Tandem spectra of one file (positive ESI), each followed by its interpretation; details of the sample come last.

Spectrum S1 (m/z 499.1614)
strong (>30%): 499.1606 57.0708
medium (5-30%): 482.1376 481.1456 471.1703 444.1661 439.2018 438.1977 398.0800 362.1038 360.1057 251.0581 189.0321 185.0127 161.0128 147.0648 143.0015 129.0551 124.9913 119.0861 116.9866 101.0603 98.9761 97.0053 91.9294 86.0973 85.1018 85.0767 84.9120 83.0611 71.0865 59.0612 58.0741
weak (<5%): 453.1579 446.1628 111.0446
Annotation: Likely metal adduct ion. RT = 2.2 min

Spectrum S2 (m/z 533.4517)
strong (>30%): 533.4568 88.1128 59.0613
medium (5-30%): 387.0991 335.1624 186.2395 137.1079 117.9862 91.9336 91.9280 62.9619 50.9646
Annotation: Composition C32H62NaO4+; not identified further. This ion alone may not settle the call. Some main peaks are unassigned, so the spectrum may be mixed. RT = 2.4 min

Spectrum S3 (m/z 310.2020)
strong (>30%): 103.0759 [C5H11O2+] 85.0290 [C4H5O2+] 59.0500 [C3H7O+]
medium (5-30%): 310.2010 [C17H28NO4+ precursor] 237.1121 [C13H17O4+ loss of C4H11N] 209.1170 [C12H17O3+] 131.1072 [C7H15O2+] 87.0447 [C4H7O2+] 57.0708 [C4H9+]
weak (<5%): 251.1289 175.1322 149.0963 125.0139 121.1015 119.0708 111.0444 101.0965 93.0707 91.9336 91.9285 83.0858 81.0704 79.0553 75.0447 55.0550
Annotation: Tentative composition C17H28NO4+. RT = 1.8 min

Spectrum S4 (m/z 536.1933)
strong (>30%): 59.0613 [C2H7N2+]
medium (5-30%): 536.1970 [C23H37Cl3N5O3+ precursor] 122.0814 [C4H12NO3+]
weak (<5%): 299.0620 167.0553 119.0859 104.0711 91.0581 88.1126
Annotation: Tentative composition C23H37Cl3N5O3+. This ion alone may not settle the call. RT = 2.2 min

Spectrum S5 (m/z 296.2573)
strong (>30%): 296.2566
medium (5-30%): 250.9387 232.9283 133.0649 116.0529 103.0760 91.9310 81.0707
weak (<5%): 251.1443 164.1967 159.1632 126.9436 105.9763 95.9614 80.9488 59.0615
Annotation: Tentative composition C16H35NNaO2+. This ion alone may not settle the call. RT = 2.4 min

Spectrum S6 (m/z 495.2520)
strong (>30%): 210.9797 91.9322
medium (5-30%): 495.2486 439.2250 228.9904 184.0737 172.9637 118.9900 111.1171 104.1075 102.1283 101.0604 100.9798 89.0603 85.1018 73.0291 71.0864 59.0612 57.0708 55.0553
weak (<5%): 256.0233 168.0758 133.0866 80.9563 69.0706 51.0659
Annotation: Low-mass fragments fit 111.1171 C8H15+, 104.1075 C5H14NO+, 102.1283 C6H16N+, 89.0603 C4H9O2+, 85.1018 C6H13+, 73.0291 C3H5O2+, 71.0864 C5H11+, 59.0612 C2H7N2+, 57.0708 C4H9+, 55.0553 C4H7+. RT = 6.8 min

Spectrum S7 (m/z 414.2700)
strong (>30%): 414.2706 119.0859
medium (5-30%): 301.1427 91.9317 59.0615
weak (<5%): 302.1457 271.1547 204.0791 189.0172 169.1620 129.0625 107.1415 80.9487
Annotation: Tentative composition C24H38NaO4+. The selected precursor is its M+1 isotope peak. RT = 5.2 min

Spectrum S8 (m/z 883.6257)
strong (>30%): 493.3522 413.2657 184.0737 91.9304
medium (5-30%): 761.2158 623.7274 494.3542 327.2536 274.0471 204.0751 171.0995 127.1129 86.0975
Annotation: Low-mass fragments fit 127.1129 C8H15O+, 86.0975 C5H12N+. RT = 8.7 min

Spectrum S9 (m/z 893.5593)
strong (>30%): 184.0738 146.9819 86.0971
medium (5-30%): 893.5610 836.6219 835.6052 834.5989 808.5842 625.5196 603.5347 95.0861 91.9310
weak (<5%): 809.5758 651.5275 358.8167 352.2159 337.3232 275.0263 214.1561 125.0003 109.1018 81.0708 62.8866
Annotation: Low-mass fragments fit 95.0861 C7H11+, 86.0971 C5H12N+. RT = 13.5 min

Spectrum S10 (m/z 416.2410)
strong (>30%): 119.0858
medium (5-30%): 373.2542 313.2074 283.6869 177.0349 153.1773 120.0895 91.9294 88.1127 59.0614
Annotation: Low-mass fragments fit 119.0858 C9H11+, 88.1127 C5H14N+, 59.0614 C2H7N2+. RT = 5.4 min

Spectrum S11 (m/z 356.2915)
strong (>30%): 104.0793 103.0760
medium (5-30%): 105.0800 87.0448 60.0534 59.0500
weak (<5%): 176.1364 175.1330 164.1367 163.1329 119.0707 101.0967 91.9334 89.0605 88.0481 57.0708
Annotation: C17H40NO6+; most likely C17H36O6 as [M+NH4]+. No structure assigned. The selected precursor is its M+2 isotope peak. RT = 2.5 min

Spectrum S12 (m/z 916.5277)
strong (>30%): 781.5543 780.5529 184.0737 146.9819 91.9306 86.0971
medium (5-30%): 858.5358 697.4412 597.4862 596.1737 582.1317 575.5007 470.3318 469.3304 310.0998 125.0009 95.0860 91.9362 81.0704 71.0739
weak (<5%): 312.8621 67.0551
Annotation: Low-mass fragments fit 95.0860 C7H11+, 86.0971 C5H12N+, 81.0704 C6H9+. RT = 12.8 min

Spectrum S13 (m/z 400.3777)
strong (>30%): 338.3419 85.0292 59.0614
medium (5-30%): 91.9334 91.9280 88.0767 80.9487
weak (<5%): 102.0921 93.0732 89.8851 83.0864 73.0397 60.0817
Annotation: Low-mass fragments fit 88.0767 C4H10NO+, 85.0292 C4H5O2+, 59.0614 C2H7N2+. RT = 4.2 min

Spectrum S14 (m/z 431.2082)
strong (>30%): 135.0808 [C9H11O+] 119.0859 [C9H11+] 59.0612
medium (5-30%): 395.0547 117.0700 [C9H9+] 114.1030 107.0862 [C8H11+] 102.1283 91.9305 88.1127 85.0657 [C5H9O+]
weak (<5%): 133.0657 [C9H9O+] 79.0550
Annotation: Tentative composition C24H31O7+. RT = 1.8 min

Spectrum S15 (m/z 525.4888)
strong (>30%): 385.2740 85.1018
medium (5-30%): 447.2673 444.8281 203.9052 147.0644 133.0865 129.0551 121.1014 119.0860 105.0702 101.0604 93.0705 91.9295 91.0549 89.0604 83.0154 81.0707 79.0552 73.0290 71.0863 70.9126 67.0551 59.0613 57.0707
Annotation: Low-mass fragments fit 121.1014 C9H13+, 119.0860 C9H11+, 105.0702 C8H9+, 93.0705 C7H9+, 91.0549 C7H7+, 89.0604 C4H9O2+, 85.1018 C6H13+, 81.0707 C6H9+, 79.0552 C6H7+, 73.0290 C3H5O2+, 71.0863 C5H11+, 67.0551 C5H7+, 59.0613 C2H7N2+, 57.0707 C4H9+. RT = 3.0 min

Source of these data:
Species: Homo sapiens
MS platform: Q-Exactive
Preparation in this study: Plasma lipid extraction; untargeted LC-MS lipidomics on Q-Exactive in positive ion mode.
Method: positive mode LC-MS, Q-Exactive
Clinical group: early-stage lung cancer
Material: plasma
Title: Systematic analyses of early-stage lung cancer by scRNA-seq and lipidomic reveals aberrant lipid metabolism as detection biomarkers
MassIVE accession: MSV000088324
